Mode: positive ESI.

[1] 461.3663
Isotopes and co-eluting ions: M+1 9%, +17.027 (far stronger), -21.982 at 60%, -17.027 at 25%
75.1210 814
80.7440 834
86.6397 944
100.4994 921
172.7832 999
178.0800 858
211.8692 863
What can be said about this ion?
Composition C25H50NO6+; not identified further. What was isolated is the M+1 isotope of that ion. Observed at 24.6 min. CE 30.

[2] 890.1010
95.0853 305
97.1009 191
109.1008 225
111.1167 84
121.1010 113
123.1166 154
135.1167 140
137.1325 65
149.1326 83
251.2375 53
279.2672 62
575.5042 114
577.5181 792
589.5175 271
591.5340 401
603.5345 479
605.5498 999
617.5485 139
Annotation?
Fragments with one fitting formula: 149.1326 C11H17+, 137.1325 C10H17+, 135.1167 C10H15+, 123.1166 C9H15+, 121.1010 C9H13+, 111.1167 C8H15+, 109.1008 C8H13+, 97.1009 C7H13+, 95.0853 C7H11+. Observed at 21.3 min. CE 30.

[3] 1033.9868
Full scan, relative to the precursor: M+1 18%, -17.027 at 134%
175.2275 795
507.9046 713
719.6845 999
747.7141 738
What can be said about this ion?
Composition C65H129N2O6+; not identified further. Another ion of the same compound would help confirm this. Observed at 22.1 min. CE 30.

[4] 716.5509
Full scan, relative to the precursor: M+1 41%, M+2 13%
89.0594 999 C4H9O2+
115.2941 195
133.0862 750 C6H13O3+
230.6060 248
Annotation?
Best ion formula, uncertain: C36H78NO12+. (p = 0.59). Observed at 25.3 min. CE 30.
Chance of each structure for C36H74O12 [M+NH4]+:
- CCCCCCCCCCCCCCOCCOCCOCCOCCOCCOCCOCCOCCOCCOCCOCCO, p=0.30
- none of these, p=0.70

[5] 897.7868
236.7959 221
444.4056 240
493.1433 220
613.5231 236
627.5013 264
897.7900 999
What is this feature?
Composition C56H106NaO6+; not identified further. Another ion of the same compound would help confirm this. Observed at 21.4 min. CE 30.

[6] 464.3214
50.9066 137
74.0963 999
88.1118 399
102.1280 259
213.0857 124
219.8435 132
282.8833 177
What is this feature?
Ranked ion formulas (unconfirmed): C23H46NO8+ 0.54. Fragments with one fitting formula: 102.1280 C6H16N+, 88.1118 C5H14N+, 74.0963 C4H12N+. The spectrum may be mixed. Observed at 21.3 min. CE 30.

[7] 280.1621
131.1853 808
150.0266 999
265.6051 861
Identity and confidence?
Composition C16H23O4+; not identified further. What was isolated is the M+1 isotope of that ion. Observed at 21.1 min. CE 30.

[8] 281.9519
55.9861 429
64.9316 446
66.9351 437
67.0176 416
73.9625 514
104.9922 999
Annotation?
Likely inorganic or metal-containing ion. (p = 0.65) The spectrum may be mixed. Observed at 25.2 min. CE 30.

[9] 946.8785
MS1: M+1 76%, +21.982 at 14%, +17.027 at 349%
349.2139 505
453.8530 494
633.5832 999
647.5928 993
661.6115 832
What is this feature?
Composition C60H116NO6+; not identified further. Observed at 21.8 min. CE 30.

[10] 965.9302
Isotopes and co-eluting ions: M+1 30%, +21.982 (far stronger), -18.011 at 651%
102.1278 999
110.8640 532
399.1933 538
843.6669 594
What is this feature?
Best ion formula, uncertain: C61H122NO6+. What was isolated is the M+1 isotope of that ion. Observed at 21.6 min. CE 30.

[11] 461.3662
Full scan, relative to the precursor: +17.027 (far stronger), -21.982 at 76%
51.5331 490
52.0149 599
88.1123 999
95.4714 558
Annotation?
Composition C25H50NO6+; not identified further. What was isolated is the M+1 isotope of that ion. Observed at 21.5 min. CE 30.

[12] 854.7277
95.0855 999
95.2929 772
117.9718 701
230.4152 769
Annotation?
Best ion formula, uncertain: C53H98NaO6+. What was isolated is the M+1 isotope of that ion. Observed at 21.1 min. CE 30.

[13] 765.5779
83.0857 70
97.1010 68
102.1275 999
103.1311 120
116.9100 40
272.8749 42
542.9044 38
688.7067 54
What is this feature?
Fragments with one fitting formula: 102.1275 C6H16N+, 97.1010 C7H13+, 83.0857 C6H11+. The spectrum may be mixed. Observed at 21.4 min. CE 30.

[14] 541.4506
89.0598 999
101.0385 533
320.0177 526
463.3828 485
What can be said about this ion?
C28H62NO8+; most likely C28H58O8 as [M+NH4]+. No structure assigned. What was isolated is the M+1 isotope of that ion. (p = 0.77). Observed at 21.3 min. CE 30.

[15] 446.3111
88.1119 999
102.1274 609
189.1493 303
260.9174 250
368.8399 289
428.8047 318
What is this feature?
Fragments with one fitting formula: 102.1274 C6H16N+, 88.1119 C5H14N+. Observed at 21.2 min. CE 30.

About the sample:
Sample origin: Caenorhabditis elegans
MS platform: Thermo Orbitrap ID-X Tribrid
Study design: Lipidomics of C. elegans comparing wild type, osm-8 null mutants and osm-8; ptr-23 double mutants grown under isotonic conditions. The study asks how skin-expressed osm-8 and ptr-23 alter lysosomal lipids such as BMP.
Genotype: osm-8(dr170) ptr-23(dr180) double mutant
Method: positive mode lipidomics, C18
Medium: NGM plates with OP50, 51 mM NaCl
Material: whole worms (day 1 adults)
Time: day 1 adult
Title: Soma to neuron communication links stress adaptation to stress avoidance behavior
